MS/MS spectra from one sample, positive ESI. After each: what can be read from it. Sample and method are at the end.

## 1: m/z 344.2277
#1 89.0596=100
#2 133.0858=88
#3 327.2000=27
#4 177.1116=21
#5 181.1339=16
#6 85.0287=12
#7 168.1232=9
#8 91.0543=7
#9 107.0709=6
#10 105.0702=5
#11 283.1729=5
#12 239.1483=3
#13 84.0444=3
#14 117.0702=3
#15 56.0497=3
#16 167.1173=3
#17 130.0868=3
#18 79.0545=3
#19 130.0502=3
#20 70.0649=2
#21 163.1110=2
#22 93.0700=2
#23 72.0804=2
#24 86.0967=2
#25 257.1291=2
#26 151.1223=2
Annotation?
By mass alone: 133.0858 C6H13O3+, 105.0702 C8H9+, 91.0543 C7H7+, 89.0596 C4H9O2+, 85.0287 C4H5O2+. Eluted at 268 s.

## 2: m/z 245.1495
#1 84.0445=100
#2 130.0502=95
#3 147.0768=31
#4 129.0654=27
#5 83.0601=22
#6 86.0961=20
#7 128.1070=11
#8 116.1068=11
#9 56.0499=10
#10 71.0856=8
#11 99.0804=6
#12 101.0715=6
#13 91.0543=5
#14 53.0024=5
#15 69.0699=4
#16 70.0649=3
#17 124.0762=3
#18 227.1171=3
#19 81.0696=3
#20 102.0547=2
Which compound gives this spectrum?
By mass alone: 147.0768 C5H11N2O3+, 130.0502 C5H8NO3+, 129.0654 C5H9N2O2+, 128.1070 C7H14NO+, 116.1068 C6H14NO+, 99.0804 C6H11O+, 86.0961 C5H12N+, 84.0445 C4H6NO+, 83.0601 C4H7N2+, 71.0856 C5H11+, 56.0499 C3H6N+. Eluted at 269 s.

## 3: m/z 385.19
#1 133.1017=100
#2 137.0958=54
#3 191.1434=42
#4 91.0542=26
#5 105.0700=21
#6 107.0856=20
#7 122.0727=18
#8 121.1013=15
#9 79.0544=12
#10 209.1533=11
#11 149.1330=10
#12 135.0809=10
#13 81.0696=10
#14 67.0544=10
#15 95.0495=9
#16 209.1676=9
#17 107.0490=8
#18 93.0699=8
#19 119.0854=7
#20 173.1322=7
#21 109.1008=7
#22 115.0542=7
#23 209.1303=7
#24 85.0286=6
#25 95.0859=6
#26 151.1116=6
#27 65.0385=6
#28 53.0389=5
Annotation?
By mass alone: 173.1322 C13H17+, 151.1116 C10H15O+, 149.1330 C11H17+, 137.0958 C9H13O+, 135.0809 C9H11O+, 133.1017 C10H13+, 121.1013 C9H13+, 119.0854 C9H11+, 115.0542 C9H7+, 109.1008 C8H13+, 107.0856 C8H11+, 107.0490 C7H7O+, 105.0700 C8H9+, 95.0859 C7H11+, 95.0495 C6H7O+, 93.0699 C7H9+, 91.0542 C7H7+, 85.0286 C4H5O2+, 81.0696 C6H9+, 79.0544 C6H7+, 67.0544 C5H7+, 65.0385 C5H5+, 53.0389 C4H5+. Eluted at 269 s.

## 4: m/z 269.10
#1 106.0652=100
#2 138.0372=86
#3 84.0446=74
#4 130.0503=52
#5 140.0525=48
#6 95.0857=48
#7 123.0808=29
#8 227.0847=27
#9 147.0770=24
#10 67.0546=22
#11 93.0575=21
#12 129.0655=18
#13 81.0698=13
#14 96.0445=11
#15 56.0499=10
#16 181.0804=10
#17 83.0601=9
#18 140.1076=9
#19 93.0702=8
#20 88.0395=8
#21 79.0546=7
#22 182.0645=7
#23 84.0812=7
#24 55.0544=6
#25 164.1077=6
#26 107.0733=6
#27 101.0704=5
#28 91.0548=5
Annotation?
By mass alone: 130.0503 C5H8NO3+, 129.0655 C5H9N2O2+, 123.0808 C8H11O+, 106.0652 C7H8N+, 96.0445 C5H6NO+, 95.0857 C7H11+, 93.0702 C7H9+, 88.0395 C3H6NO2+, 84.0812 C5H10N+, 84.0446 C4H6NO+, 83.0601 C4H7N2+, 81.0698 C6H9+, 79.0546 C6H7+, 67.0546 C5H7+, 56.0499 C3H6N+, 55.0544 C4H7+. Eluted at 271 s.

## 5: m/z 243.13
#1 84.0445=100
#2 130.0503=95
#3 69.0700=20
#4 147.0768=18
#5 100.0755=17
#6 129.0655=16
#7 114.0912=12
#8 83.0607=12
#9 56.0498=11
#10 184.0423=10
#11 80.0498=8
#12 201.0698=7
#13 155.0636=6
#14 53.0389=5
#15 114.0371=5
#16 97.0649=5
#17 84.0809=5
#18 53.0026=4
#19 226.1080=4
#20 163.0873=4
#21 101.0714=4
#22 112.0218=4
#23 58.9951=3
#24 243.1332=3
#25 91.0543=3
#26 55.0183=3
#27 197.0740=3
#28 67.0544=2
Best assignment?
By mass alone: 147.0768 C5H11N2O3+, 114.0912 C6H12NO+, 100.0755 C5H10NO+, 69.0700 C5H9+, 56.0498 C3H6N+. Eluted at 271 s.

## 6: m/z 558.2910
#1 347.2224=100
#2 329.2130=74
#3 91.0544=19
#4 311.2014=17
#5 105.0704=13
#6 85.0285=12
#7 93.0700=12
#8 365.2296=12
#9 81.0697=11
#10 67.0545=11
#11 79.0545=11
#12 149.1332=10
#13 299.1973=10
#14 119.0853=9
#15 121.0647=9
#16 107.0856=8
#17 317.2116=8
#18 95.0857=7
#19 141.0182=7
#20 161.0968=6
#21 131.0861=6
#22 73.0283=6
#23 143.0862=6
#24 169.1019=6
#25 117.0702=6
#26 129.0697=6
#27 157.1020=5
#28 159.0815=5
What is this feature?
By mass alone: 141.0182 C6H5O4+, 131.0861 C10H11+, 129.0697 C10H9+, 121.0647 C8H9O+, 119.0853 C9H11+, 117.0702 C9H9+, 107.0856 C8H11+, 105.0704 C8H9+, 95.0857 C7H11+, 93.0700 C7H9+, 91.0544 C7H7+, 85.0285 C4H5O2+, 81.0697 C6H9+, 79.0545 C6H7+, 73.0283 C3H5O2+, 67.0545 C5H7+. Eluted at 271 s.

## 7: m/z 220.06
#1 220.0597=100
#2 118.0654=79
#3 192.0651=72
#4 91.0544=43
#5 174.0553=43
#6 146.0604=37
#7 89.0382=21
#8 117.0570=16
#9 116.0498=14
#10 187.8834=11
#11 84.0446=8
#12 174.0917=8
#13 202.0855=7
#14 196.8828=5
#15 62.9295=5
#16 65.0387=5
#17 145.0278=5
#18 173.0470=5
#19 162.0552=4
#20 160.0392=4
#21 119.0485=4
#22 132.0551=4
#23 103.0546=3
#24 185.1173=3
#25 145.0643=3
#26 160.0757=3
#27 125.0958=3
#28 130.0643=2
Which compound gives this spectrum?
By mass alone: 118.0654 C8H8N+, 116.0498 C8H6N+, 91.0544 C7H7+, 89.0382 C7H5+, 84.0446 C4H6NO+, 65.0387 C5H5+. Eluted at 271 s.

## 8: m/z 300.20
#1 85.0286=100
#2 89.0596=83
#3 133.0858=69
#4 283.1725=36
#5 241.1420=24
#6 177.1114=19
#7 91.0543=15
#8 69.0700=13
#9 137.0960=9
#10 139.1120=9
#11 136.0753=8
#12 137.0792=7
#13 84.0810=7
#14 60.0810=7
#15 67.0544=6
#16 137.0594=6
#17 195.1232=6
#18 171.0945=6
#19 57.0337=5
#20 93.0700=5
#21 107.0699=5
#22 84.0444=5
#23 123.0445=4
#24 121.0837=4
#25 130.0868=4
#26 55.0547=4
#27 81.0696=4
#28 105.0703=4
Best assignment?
By mass alone: 139.1120 C9H15O+, 137.0960 C9H13O+, 91.0543 C7H7+, 89.0596 C4H9O2+, 85.0286 C4H5O2+, 84.0810 C5H10N+, 69.0700 C5H9+, 67.0544 C5H7+, 60.0810 C3H10N+. Eluted at 272 s.

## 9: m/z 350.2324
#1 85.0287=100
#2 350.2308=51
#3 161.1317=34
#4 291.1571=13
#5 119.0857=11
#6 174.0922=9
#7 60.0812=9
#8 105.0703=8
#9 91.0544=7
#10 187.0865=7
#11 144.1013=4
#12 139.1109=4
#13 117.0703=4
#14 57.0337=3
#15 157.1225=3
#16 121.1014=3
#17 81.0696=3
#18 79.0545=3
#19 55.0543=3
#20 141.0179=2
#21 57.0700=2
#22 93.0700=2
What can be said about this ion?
By mass alone: 119.0857 C9H11+, 105.0703 C8H9+, 91.0544 C7H7+, 85.0287 C4H5O2+, 60.0812 C3H10N+. Eluted at 273 s.

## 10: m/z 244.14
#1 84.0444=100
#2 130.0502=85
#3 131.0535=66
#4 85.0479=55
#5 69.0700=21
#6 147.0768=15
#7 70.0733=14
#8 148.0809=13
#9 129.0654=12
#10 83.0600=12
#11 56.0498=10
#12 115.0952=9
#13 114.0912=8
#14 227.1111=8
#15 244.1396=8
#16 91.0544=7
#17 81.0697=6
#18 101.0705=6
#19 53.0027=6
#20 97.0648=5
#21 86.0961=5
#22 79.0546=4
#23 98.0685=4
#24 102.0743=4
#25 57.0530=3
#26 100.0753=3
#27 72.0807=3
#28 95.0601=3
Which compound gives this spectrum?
By mass alone: 147.0768 C5H11N2O3+, 129.0654 C5H9N2O2+, 114.0912 C6H12NO+, 101.0705 C4H9N2O+, 83.0600 C4H7N2+, 81.0697 C6H9+. Eluted at 274 s.

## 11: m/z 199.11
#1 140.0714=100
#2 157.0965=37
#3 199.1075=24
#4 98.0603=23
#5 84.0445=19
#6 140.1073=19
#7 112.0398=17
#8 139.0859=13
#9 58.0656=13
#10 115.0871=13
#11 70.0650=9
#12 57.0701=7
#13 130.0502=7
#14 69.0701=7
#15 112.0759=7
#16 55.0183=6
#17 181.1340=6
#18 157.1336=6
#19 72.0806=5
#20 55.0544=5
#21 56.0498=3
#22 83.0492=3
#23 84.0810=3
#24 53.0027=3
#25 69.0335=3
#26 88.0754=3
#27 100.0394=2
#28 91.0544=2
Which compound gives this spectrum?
By mass alone: 140.1073 C8H14NO+, 130.0502 C5H8NO3+, 112.0398 C5H6NO2+, 69.0701 C5H9+, 58.0656 C3H8N+, 57.0701 C4H9+, 55.0183 C3H3O+. Eluted at 275 s.

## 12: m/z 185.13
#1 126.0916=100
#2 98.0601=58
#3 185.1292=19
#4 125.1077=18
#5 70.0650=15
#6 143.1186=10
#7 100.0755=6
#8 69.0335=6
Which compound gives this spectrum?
By mass alone: 126.0916 C7H12NO+, 125.1077 C7H13N2+, 100.0755 C5H10NO+, 98.0601 C5H8NO+, 70.0650 C4H8N+, 69.0335 C4H5O+. Eluted at 275 s.

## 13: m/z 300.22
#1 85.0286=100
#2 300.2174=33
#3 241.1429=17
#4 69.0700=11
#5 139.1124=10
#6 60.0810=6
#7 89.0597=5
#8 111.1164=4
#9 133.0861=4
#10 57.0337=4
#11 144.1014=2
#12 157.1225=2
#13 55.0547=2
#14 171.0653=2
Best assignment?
By mass alone: 85.0286 C4H5O2+, 69.0700 C5H9+, 60.0810 C3H10N+. Eluted at 275 s.

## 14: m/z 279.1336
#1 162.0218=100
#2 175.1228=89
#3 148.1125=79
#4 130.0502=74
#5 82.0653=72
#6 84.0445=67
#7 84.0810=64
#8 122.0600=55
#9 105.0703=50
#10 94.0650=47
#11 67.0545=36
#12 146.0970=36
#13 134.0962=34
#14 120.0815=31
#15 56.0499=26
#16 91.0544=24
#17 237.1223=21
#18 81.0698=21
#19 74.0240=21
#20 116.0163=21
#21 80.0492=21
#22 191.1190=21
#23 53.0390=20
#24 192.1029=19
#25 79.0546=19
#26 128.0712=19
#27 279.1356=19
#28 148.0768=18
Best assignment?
By mass alone: 148.1125 C10H14N+, 146.0970 C10H12N+, 134.0962 C9H12N+, 130.0502 C5H8NO3+, 128.0712 C6H10NO2+, 122.0600 C7H8NO+, 105.0703 C8H9+, 94.0650 C6H8N+, 91.0544 C7H7+, 84.0810 C5H10N+, 84.0445 C4H6NO+, 82.0653 C5H8N+, 81.0698 C6H9+, 80.0492 C5H6N+, 79.0546 C6H7+, 74.0240 C2H4NO2+, 67.0545 C5H7+, 56.0499 C3H6N+, 53.0390 C4H5+. Eluted at 275 s.

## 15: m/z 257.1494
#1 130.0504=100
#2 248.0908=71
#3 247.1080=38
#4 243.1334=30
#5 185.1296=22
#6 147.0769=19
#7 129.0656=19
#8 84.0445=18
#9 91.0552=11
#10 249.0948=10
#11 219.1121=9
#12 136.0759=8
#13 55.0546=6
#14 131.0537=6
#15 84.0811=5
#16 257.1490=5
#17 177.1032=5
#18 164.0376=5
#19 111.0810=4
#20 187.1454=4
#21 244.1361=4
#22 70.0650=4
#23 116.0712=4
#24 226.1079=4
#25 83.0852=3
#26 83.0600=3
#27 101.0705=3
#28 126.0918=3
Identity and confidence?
By mass alone: 147.0769 C5H11N2O3+, 136.0759 C8H10NO+, 130.0504 C5H8NO3+, 129.0656 C5H9N2O2+, 84.0445 C4H6NO+, 55.0546 C4H7+. Eluted at 276 s.

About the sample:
Species: Homo sapiens
MS platform: Q Exactive
Run details: clinical group: resistant hypertension patients; extract: chloroform/methanol/water (1:3:1); method: pHILIC, Q Exactive, positive mode MS/MS; smoking: Smoker; material: urine
Title: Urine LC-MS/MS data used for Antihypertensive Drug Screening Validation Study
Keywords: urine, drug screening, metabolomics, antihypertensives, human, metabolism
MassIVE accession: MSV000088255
